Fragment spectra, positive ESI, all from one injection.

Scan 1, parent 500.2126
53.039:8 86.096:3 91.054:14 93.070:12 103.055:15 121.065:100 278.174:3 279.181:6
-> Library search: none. No formula scored well. Small ions: 121.065 C8H9O+, 103.055 C8H7+, 93.070 C7H9+, 91.054 C7H7+. Retention 272 s.

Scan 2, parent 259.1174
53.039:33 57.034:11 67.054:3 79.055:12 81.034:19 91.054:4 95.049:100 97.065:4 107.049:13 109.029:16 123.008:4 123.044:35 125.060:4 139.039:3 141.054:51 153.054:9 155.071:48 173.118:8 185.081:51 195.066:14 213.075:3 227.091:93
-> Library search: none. No formula scored well. Small ions: 153.054 C8H9O3+, 141.054 C7H9O3+, 123.044 C7H7O2+, 109.029 C6H5O2+, 107.049 C7H7O+, 95.049 C6H7O+, 81.034 C5H5O+, 79.055 C6H7+, 57.034 C3H5O+, 53.039 C4H5+. Retention 230 s.

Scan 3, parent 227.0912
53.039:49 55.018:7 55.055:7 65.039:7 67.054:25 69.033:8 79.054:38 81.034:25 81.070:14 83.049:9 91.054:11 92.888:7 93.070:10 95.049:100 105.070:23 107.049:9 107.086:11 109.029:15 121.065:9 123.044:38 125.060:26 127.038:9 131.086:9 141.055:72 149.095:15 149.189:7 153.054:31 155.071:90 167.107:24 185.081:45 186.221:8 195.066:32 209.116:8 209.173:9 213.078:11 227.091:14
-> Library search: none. No formula scored well. Small ions: 167.107 C10H15O2+, 155.071 C8H11O3+, 153.054 C8H9O3+, 141.055 C7H9O3+, 125.060 C7H9O2+, 123.044 C7H7O2+, 121.065 C8H9O+, 109.029 C6H5O2+, 107.086 C8H11+, 107.049 C7H7O+, 105.070 C8H9+, 93.070 C7H9+, 91.054 C7H7+, 83.049 C5H7O+, 81.070 C6H9+, 81.034 C5H5O+, 79.054 C6H7+, 69.033 C4H5O+, 67.054 C5H7+, 65.039 C5H5+, 55.055 C4H7+, 55.018 C3H3O+. Retention 267 s.

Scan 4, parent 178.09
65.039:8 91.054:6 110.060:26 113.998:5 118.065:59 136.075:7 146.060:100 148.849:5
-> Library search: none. No formula scored well. Retention 242 s.

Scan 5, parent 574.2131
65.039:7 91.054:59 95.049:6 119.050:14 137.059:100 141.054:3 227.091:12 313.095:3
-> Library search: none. No formula scored well. Small ions: 95.049 C6H7O+, 91.054 C7H7+, 65.039 C5H5+. Often a marker: 91.054 (benzyl or tropylium); isomers are possible. Retention 262 s.

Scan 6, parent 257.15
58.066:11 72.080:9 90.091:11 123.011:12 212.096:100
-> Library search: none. No formula scored well. Small ions: 90.091 C4H12NO+, 72.080 C4H10N+, 58.066 C3H8N+. Retention 103 s.

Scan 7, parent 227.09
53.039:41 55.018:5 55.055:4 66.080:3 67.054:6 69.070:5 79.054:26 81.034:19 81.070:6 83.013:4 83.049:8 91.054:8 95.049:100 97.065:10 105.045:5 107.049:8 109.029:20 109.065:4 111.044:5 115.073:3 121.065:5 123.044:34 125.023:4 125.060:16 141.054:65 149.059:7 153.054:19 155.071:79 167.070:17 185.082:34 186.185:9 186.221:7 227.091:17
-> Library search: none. No formula scored well. Small ions: 167.070 C9H11O3+, 153.054 C8H9O3+, 141.054 C7H9O3+, 125.060 C7H9O2+, 123.044 C7H7O2+, 121.065 C8H9O+, 107.049 C7H7O+, 105.045 C6H5N2+, 97.065 C6H9O+, 95.049 C6H7O+, 91.054 C7H7+, 83.049 C5H7O+, 81.070 C6H9+, 81.034 C5H5O+, 79.054 C6H7+, 67.054 C5H7+. Retention 230 s.

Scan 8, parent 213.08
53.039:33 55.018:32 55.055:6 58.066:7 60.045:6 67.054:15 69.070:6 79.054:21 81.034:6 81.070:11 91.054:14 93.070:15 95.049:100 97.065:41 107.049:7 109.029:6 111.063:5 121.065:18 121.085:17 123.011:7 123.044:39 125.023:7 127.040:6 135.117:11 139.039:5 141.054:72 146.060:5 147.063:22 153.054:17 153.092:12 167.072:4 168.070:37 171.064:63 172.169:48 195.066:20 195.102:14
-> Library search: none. No formula scored well. Small ions: 135.117 C10H15+, 121.065 C8H9O+, 107.049 C7H7O+, 97.065 C6H9O+, 95.049 C6H7O+, 93.070 C7H9+, 91.054 C7H7+, 81.070 C6H9+, 81.034 C5H5O+, 79.054 C6H7+, 69.070 C5H9+, 67.054 C5H7+, 60.045 C2H6NO+, 58.066 C3H8N+, 55.055 C4H7+, 55.018 C3H3O+, 53.039 C4H5+. Retention 269 s.

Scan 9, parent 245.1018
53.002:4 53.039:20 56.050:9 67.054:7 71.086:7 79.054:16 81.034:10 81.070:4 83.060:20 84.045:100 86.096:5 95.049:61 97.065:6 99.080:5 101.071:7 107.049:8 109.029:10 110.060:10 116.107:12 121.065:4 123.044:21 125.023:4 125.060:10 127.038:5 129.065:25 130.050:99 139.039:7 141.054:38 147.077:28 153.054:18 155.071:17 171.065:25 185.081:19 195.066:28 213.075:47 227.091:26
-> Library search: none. No formula scored well. Small ions: 153.054 C8H9O3+, 141.054 C7H9O3+, 139.039 C7H7O3+, 129.065 C5H9N2O2+, 125.060 C7H9O2+, 123.044 C7H7O2+, 110.060 C6H8NO+, 109.029 C6H5O2+, 107.049 C7H7O+, 101.071 C4H9N2O+, 97.065 C6H9O+, 95.049 C6H7O+, 86.096 C5H12N+, 84.045 C4H6NO+, 83.060 C4H7N2+, 81.034 C5H5O+, 79.054 C6H7+, 71.086 C5H11+, 67.054 C5H7+, 56.050 C3H6N+, 53.039 C4H5+. Often a marker: 84.045 (glutamate or glutamine fragment); isomers are possible. Retention 268 s.

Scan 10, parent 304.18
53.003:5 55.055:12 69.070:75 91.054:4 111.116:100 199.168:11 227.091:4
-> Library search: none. No formula scored well. Small ions: 111.116 C8H15+, 69.070 C5H9+. Retention 230 s.

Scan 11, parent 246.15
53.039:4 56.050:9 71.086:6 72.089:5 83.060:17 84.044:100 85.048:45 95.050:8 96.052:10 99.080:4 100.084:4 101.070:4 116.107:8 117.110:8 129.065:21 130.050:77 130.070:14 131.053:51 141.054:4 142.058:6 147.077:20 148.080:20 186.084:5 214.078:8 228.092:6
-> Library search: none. No formula scored well. Small ions: 116.107 C6H14NO+, 95.050 C6H7O+, 84.044 C4H6NO+, 71.086 C5H11+, 56.050 C3H6N+. Often a marker: 84.044 (glutamate or glutamine fragment); isomers are possible. Retention 272 s.

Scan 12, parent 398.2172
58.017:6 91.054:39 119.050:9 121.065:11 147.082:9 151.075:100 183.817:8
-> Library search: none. No formula scored well. Small ions: 121.065 C8H9O+, 91.054 C7H7+. Often a marker: 91.054 (benzyl or tropylium); isomers are possible. Retention 246 s.

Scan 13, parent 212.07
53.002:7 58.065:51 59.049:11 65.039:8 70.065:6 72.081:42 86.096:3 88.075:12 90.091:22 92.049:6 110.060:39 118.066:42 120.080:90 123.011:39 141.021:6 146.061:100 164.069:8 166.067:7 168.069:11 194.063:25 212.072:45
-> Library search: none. No formula scored well. Small ions: 118.066 C8H8N+, 110.060 C6H8NO+, 90.091 C4H12NO+, 88.075 C4H10NO+, 72.081 C4H10N+, 70.065 C4H8N+, 65.039 C5H5+, 59.049 C3H7O+, 58.065 C3H8N+. Retention 269 s.

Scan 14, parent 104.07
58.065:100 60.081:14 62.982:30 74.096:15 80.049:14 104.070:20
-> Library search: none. No formula scored well. Small ions: 60.081 C3H10N+, 58.065 C3H8N+. Retention 136 s.

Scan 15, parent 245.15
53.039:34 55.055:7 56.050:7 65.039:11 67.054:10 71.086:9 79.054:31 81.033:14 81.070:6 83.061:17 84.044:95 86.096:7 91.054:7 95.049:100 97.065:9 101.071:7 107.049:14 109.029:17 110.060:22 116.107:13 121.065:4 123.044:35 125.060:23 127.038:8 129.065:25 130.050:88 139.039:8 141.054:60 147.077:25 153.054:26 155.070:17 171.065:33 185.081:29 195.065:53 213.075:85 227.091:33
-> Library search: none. No formula scored well. Small ions: 155.070 C8H11O3+, 147.077 C5H11N2O3+, 141.054 C7H9O3+, 130.050 C5H8NO3+, 125.060 C7H9O2+, 123.044 C7H7O2+, 116.107 C6H14NO+, 110.060 C6H8NO+, 109.029 C6H5O2+, 107.049 C7H7O+, 101.071 C4H9N2O+, 97.065 C6H9O+, 95.049 C6H7O+, 91.054 C7H7+, 86.096 C5H12N+, 84.044 C4H6NO+, 83.061 C4H7N2+, 81.070 C6H9+, 81.033 C5H5O+, 79.054 C6H7+, 71.086 C5H11+, 67.054 C5H7+, 65.039 C5H5+, 56.050 C3H6N+, 55.055 C4H7+, 53.039 C4H5+. Often a marker: 84.044 (glutamate or glutamine fragment); isomers are possible. Retention 267 s.

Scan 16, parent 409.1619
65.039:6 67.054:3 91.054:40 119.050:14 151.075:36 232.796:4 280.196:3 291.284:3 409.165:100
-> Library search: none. No formula scored well. Small ions: 91.054 C7H7+, 67.054 C5H7+, 65.039 C5H5+. Often a marker: 91.054 (benzyl or tropylium); isomers are possible. Retention 217 s.

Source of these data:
Organism or sample type: Homo sapiens
MS platform: Q Exactive
Study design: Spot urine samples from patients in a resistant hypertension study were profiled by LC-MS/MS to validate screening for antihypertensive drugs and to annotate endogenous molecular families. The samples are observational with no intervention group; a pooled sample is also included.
Clinical group: resistant hypertension patients
Method: pHILIC, Q Exactive, positive mode MS/MS
Material: urine
Smoking: ExSmoker
Extract: chloroform/methanol/water (1:3:1)
Project: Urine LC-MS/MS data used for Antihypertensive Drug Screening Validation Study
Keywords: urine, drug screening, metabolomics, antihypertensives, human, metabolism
